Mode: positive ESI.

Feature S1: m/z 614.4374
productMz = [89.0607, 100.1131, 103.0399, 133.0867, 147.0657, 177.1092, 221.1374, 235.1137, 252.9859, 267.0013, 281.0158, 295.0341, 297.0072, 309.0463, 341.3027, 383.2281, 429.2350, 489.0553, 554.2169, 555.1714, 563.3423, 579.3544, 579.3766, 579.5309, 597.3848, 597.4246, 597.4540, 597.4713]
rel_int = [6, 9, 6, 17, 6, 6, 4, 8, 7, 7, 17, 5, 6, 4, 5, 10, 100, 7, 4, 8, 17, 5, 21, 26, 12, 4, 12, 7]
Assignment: By mass alone: 133.0867 C6H13O3+, 103.0399 C4H7O3+, 100.1131 C6H14N+, 89.0607 C4H9O2+. Retention time: 15.2 min.

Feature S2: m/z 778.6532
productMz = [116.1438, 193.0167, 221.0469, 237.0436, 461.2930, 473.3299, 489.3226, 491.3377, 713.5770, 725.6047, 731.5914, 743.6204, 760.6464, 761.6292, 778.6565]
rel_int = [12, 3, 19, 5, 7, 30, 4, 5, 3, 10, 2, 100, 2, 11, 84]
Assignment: Precursor loses NH3 to 761.6292, H2O + NH3 to 743.6204. By mass alone: 116.1438 C7H18N+. Retention time: 15.6 min.

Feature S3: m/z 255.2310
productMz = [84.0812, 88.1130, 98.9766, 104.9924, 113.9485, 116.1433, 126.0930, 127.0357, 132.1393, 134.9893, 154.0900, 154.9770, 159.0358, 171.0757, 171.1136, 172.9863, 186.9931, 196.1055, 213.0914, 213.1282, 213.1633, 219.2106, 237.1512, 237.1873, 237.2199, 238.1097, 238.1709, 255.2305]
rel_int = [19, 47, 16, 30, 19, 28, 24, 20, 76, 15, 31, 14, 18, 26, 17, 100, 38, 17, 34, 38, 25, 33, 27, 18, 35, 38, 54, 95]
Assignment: Precursor loses H2O to 237.2199, 2 H2O to 219.2106. Retention time: 15.6 min.

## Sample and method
Organism or sample type: Homo sapiens
Material: postmortem serum
Clinical group: Sudden Infant Death Syndrome
Method: positive mode
Study: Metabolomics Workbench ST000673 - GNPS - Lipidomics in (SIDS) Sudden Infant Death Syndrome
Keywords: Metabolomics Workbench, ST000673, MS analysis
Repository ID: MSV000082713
